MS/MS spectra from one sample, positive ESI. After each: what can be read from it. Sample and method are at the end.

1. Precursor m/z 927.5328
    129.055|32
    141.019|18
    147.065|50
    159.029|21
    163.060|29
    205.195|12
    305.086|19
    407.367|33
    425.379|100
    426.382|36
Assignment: Likely formula C48H78O17 ([M+H]+, ion C48H79O17+). tR 356 s.
Structure candidates for C48H78O17 [M+H]+, most likely first: CC1OC(OC2C(OC3C(OC4CCC5(C)C(CCC6(C)C5CC=C5C7CC(C)(C)CC(O)C7(C)CCC56C)C4(C)C)OC(C(=O)O)C(O)C3O)OC(CO)C(O)C2O)C(O)C(O)C1O (0.30); something else (0.70)
Fragment ions: 425.379 C30H49O+; 407.367 C30H47+; 305.086 C12H17O9+; 205.195 C15H25+; 163.060 C6H11O5+; 159.029 C6H7O5+; 147.065 C6H11O4+; 141.019 C6H5O4+; 129.055 C6H9O3+

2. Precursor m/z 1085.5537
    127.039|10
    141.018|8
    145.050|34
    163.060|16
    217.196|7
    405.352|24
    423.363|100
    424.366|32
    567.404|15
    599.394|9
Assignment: Likely CC1=C(O)C(=O)CC(OC2CC(C)(C)CC3C4=CCC5C6(C)CCC(OC7OC(C(=O)O)C(O)C(O)C7OC7OC(CO)C(O)C(O)C7OC7OC(CO)C(O)C(O)C7O)C(C)(CO)C6CCC5(C)C4(C)CCC23C)O1 or a close isomer (C54H84O22, [M+H]+). Class: Prenol lipids. tR 360 s.
Structure candidates for C54H84O22 [M+H]+, most likely first: CC1=C(O)C(=O)CC(OC2CC(C)(C)CC3C4=CCC5C6(C)CCC(OC7OC(C(=O)O)C(O)C(O)C7OC7OC(CO)C(O)C(O)C7OC7OC(CO)C(O)C(O)C7O)C(C)(CO)C6CCC5(C)C4(C)CCC23C)O1 (0.70); CC1=C(O)C(=O)CC(OC23CCC(C)(C)CC2C2=CCC4C5(C)CCC(OC6OC(C(=O)O)C(O)C(O)C6OC6OC(CO)C(O)C(O)C6OC6OC(CO)C(O)C(O)C6O)C(C)(CO)C5CCC4(C)C2(C)CC3C)O1 (0.07); something else (0.23)
Fragment ions: 599.394 C36H55O7+; 423.363 C30H47O+; 405.352 C30H45+; 217.196 C16H25+; 163.060 C6H11O5+; 145.050 C6H9O4+; 141.018 C6H5O4+; 127.039 C6H7O3+

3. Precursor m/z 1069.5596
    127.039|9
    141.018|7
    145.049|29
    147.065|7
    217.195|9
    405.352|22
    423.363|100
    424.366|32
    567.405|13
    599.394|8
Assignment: Likely Soyasaponin bg, CC1=C(O)C(=O)CC(OC2CC(C)(C)CC3C4=CCC5C6(C)CCC(OC7OC(C(=O)O)C(O)C(O)C7OC7OC(CO)C(O)C(O)C7OC7OC(C)C(O)C(O)C7O)C(C)(CO)C6CCC5(C)C4(C)CCC23C)O1 or a close isomer (C54H84O21, [M+H]+). tR 365 s.
Structure candidates for C54H84O21 [M+H]+, most likely first: Soyasaponin bg, CC1=C(O)C(=O)CC(OC2CC(C)(C)CC3C4=CCC5C6(C)CCC(OC7OC(C(=O)O)C(O)C(O)C7OC7OC(CO)C(O)C(O)C7OC7OC(C)C(O)C(O)C7O)C(C)(CO)C6CCC5(C)C4(C)CCC23C)O1 (0.72); something else (0.28)
Fragment ions: 599.394 C36H55O7+; 423.363 C30H47O+; 405.352 C30H45+; 217.195 C16H25+; 147.065 C6H11O4+; 145.049 C6H9O4+; 141.018 C6H5O4+; 127.039 C6H7O3+

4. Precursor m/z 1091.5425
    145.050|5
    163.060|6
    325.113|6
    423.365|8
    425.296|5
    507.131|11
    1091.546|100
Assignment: [M+Na]+ of C54H84O21; a weak lead is Soyasaponin bg, CC1=C(O)C(=O)CC(OC2CC(C)(C)CC3C4=CCC5C6(C)CCC(OC7OC(C(=O)O)C(O)C(O)C7OC7OC(CO)C(O)C(O)C7OC7OC(C)C(O)C(O)C7O)C(C)(CO)C6CCC5(C)C4(C)CCC23C)O1 or something close to it. Class: Prenol lipids. A better scan would help confirm this. tR 367 s.
Structure candidates for C54H84O21 [M+Na]+, most likely first: Soyasaponin bg, CC1=C(O)C(=O)CC(OC2CC(C)(C)CC3C4=CCC5C6(C)CCC(OC7OC(C(=O)O)C(O)C(O)C7OC7OC(CO)C(O)C(O)C7OC7OC(C)C(O)C(O)C7O)C(C)(CO)C6CCC5(C)C4(C)CCC23C)O1 (0.68); something else (0.32)
Fragment ions: 1091.546 C54H84NaO21+ precursor; 507.131 C18H28NaO15+; 325.113 C12H21O10+; 163.060 C6H11O5+; 145.050 C6H9O4+

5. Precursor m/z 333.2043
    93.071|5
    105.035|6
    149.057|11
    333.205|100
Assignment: Ion formula probably C18H30NaO4+. A better scan would help confirm this. tR 369 s.
Fragment ions: 333.205 C18H30NaO4+ precursor; 149.057 C7H10NaO2+

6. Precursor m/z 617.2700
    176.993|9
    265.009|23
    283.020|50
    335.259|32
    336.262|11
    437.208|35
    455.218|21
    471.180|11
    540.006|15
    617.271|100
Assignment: Likely formula C27H47O12P ([M+Na]+, ion C27H47NaO12P+). Class: Glycerophospholipids. tR 376 s.
Fragment ions: 617.271 C27H47NaO12P+ precursor; 455.218 C21H37NaO7P+; 437.208 C21H35NaO6P+; 335.259 C21H35O3+; 283.020 C6H13NaO9P+; 265.009 C6H11NaO8P+; 176.993 C3H7NaO5P+

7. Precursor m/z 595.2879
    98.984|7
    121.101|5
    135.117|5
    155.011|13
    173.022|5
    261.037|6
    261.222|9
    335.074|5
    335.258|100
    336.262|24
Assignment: Probably LPI 18:3, C27H47O12P, as [M+H]+. tR 377 s.
Fragment ions: 335.258 C21H35O3+; 335.074 C9H20O11P+; 261.222 C18H29O+; 261.037 C6H14O9P+; 173.022 C3H10O6P+; 155.011 C3H8O5P+; 135.117 C10H15+; 121.101 C9H13+; 98.984 H4O4P+

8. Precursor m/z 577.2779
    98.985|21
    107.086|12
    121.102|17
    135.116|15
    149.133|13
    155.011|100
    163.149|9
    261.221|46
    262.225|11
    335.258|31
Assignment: Ion formula probably C27H46O11P+. tR 377 s.
Fragment ions: 335.258 C21H35O3+; 261.221 C18H29O+; 163.149 C12H19+; 155.011 C3H8O5P+; 149.133 C11H17+; 135.116 C10H15+; 121.102 C9H13+; 107.086 C8H11+; 98.985 H4O4P+

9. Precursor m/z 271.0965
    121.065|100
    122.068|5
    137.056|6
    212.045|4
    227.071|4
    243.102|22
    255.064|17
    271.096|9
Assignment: Tentatively Imperatorin, CC(C)=CCOc1c2occc2cc2ccc(=O)oc12 (C16H14O4, [M+H]+). Class: Coumarins and derivatives. A better scan would help confirm this. tR 380 s.
Structure candidates for C16H14O4 [M+H]+, most likely first: Imperatorin, CC(C)=CCOc1c2occc2cc2ccc(=O)oc12 (0.52); isoimperatorin, CC(C)=CCOc1c2ccoc2cc2oc(=O)ccc12 (0.07); 9-(2-methylbut-3-en-2-yloxy)furo[3,2-g]chromen-7-one, C=CC(C)(C)Oc1c2occc2cc2ccc(=O)oc12 (0.07); something else (0.34)
Fragment ions: 271.096 C16H15O4+ precursor; 243.102 C15H15O3+ loss of CO; 121.065 C8H9O+

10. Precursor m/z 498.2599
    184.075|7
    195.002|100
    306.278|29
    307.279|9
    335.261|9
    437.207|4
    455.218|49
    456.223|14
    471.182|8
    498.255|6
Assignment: A weak lead: LPE 18:3, C23H42NO7P, [M+Na]+. tR 389 s.
Fragment ions: 498.255 C23H42NNaO7P+ precursor; 455.218 C21H37NaO7P+ loss of C2H5N; 437.207 C21H35NaO6P+ loss of C2H7NO; 306.278 C20H36NO+; 195.002 C3H9NaO6P+

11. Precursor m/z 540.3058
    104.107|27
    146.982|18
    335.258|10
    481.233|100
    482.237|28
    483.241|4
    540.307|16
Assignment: Likely formula C26H48NO7P ([M+Na]+, ion C26H48NNaO7P+). Class: Glycerophospholipids. tR 390 s.
Fragment ions: 481.233 C23H39NaO7P+ loss of C3H9N; 335.258 C21H35O3+; 146.982 C2H5NaO4P+; 104.107 C5H14NO+

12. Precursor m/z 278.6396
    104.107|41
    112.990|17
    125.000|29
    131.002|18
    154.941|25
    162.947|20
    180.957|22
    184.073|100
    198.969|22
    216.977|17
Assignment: Formula: undetermined. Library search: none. tR 391 s.

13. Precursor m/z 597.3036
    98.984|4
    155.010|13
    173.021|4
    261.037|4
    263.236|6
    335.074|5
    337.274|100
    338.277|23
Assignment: A weak lead: LPI 18:2, C27H49O12P, [M+H]+. tR 392 s.
Fragment ions: 337.274 C21H37O3+; 335.074 C9H20O11P+; 263.236 C18H31O+; 261.037 C6H14O9P+; 173.021 C3H10O6P+; 155.010 C3H8O5P+

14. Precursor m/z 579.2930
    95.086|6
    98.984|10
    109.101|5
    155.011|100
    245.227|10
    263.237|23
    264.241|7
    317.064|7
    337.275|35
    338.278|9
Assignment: Ion formula probably C27H48O11P+. tR 393 s.
Fragment ions: 317.064 C9H18O10P+; 263.237 C18H31O+; 245.227 C18H29+; 155.011 C3H8O5P+; 109.101 C8H13+; 98.984 H4O4P+; 95.086 C7H11+

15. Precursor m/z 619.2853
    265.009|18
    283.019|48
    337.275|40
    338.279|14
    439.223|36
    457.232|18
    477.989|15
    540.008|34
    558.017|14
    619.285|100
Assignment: Probably LPI 18:2, C27H49O12P, as [M+Na]+. tR 394 s.
Fragment ions: 619.285 C27H49NaO12P+ precursor; 457.232 C21H39NaO7P+; 439.223 C21H37NaO6P+; 337.275 C21H37O3+; 283.019 C6H13NaO9P+; 265.009 C6H11NaO8P+

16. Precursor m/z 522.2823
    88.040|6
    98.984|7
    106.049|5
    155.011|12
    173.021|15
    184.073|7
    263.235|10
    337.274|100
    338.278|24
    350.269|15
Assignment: Probably LPS 18:2, C24H44NO9P, as [M+H]+. tR 400 s.
Fragment ions: 350.269 C21H36NO3+; 337.274 C21H37O3+; 184.073 C5H15NO4P+; 173.021 C3H10O6P+; 155.011 C3H8O5P+; 106.049 C3H8NO3+; 98.984 H4O4P+; 88.040 C3H6NO2+

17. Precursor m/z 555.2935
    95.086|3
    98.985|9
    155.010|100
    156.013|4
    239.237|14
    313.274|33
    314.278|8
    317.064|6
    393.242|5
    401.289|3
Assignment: Probably LPI 16:0, C25H49O12P, as [M+H-H2O]+. tR 402 s.
Fragment ions: 393.242 C19H38O6P+; 317.064 C9H18O10P+; 313.274 C19H37O3+; 239.237 C16H31O+; 155.010 C3H8O5P+; 98.985 H4O4P+

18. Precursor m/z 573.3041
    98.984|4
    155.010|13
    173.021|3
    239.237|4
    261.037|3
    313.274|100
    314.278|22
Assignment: Probably LPI 16:0, C25H49O12P, as [M+H]+. tR 404 s.
Fragment ions: 313.274 C19H37O3+; 155.010 C3H8O5P+

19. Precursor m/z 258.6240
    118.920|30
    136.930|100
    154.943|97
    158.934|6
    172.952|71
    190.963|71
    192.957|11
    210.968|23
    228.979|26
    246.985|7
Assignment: Reads as inorganic or metal-containing ion. tR 407 s.

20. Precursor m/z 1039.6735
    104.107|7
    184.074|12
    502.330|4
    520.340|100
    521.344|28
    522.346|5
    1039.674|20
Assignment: Ion formula probably C52H101N2O14P2+. Much of the strong signal is not assigned to this ion. tR 408 s.

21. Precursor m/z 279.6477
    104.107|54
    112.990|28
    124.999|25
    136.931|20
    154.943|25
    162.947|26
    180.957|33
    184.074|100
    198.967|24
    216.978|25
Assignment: Reads as inorganic or metal-containing ion. A better scan would help confirm this. tR 410 s.

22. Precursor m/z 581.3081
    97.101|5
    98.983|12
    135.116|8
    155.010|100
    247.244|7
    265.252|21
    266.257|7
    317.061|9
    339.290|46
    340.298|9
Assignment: A weak lead: LPI 18:1, C27H51O12P, [M+H-H2O]+. tR 415 s.
Fragment ions: 339.290 C21H39O3+; 265.252 C18H33O+; 155.010 C3H8O5P+; 98.983 H4O4P+; 97.101 C7H13+

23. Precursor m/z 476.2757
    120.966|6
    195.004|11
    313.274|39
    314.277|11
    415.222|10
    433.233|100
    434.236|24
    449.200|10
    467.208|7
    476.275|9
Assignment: A weak lead: LPE 16:0, C21H44NO7P, [M+Na]+. tR 418 s.
Fragment ions: 476.275 C21H44NNaO7P+ precursor; 433.233 C19H39NaO7P+ loss of C2H5N; 415.222 C19H37NaO6P+ loss of C2H7NO; 313.274 C19H37O3+; 195.004 C3H9NaO6P+

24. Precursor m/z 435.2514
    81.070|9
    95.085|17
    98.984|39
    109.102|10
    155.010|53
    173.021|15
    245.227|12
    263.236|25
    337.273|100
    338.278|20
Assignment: A weak lead: LPA 18:2, C21H39O7P, [M+H]+. tR 427 s.
Fragment ions: 337.273 C21H37O3+ loss of H3PO4; 263.236 C18H31O+; 245.227 C18H29+; 173.021 C3H10O6P+; 155.010 C3H8O5P+; 109.102 C8H13+; 98.984 H4O4P+; 95.085 C7H11+; 81.070 C6H9+

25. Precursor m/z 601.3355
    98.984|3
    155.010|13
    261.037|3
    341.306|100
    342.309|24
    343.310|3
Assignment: Probably LPI 18:0, C27H53O12P, as [M+H]+. tR 442 s.
Fragment ions: 341.306 C21H41O3+; 155.010 C3H8O5P+

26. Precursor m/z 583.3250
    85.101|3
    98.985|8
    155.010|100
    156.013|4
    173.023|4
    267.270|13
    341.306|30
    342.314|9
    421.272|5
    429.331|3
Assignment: Probably LPI 18:0, C27H53O12P, as [M+H-H2O]+. tR 442 s.
Fragment ions: 421.272 C21H42O6P+; 341.306 C21H41O3+; 155.010 C3H8O5P+; 98.985 H4O4P+

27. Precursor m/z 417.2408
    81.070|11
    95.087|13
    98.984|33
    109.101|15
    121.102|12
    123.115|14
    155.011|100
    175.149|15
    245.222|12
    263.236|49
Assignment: Ion formula probably C21H38O6P+. tR 444 s.
Structure candidates for C21H37O6P [M+H]+, most likely first: CPA(18:2(9Z,12Z)/0:0), CCCCCC=CCC=CCCCCCCCC(=O)OCC1COP(=O)(O)O1 (0.43); something else (0.57)
Fragment ions: 263.236 C18H31O+; 155.011 C3H8O5P+; 121.102 C9H13+; 109.101 C8H13+; 98.984 H4O4P+; 81.070 C6H9+

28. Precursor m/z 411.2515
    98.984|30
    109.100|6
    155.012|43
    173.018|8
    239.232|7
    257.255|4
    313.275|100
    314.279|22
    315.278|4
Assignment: Probably LPA 16:0, C19H39O7P, as [M+H]+. This ion alone may not settle the call. tR 444 s.
Fragment ions: 313.275 C19H37O3+ loss of H3PO4; 98.984 H4O4P+

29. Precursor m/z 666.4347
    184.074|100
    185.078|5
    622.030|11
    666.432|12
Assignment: A weak lead: PC 25:1;O2, C33H64NO10P, [M+H]+. tR 457 s.
Fragment ions: 666.432 C33H65NO10P+ precursor; 184.074 C5H15NO4P+

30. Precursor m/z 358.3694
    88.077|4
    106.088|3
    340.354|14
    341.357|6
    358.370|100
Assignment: Ion formula C22H48NO2+; adduct and structure open. A better scan would help confirm this. tR 467 s.

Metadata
Source given for the study: food metagenome
Mass spectrometer: maXis
Extract: ethanol
Method: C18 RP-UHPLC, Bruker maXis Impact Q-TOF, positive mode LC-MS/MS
Material: food and beverage
Data set: Global Foodomics dataset 3500
Keywords: food
Repository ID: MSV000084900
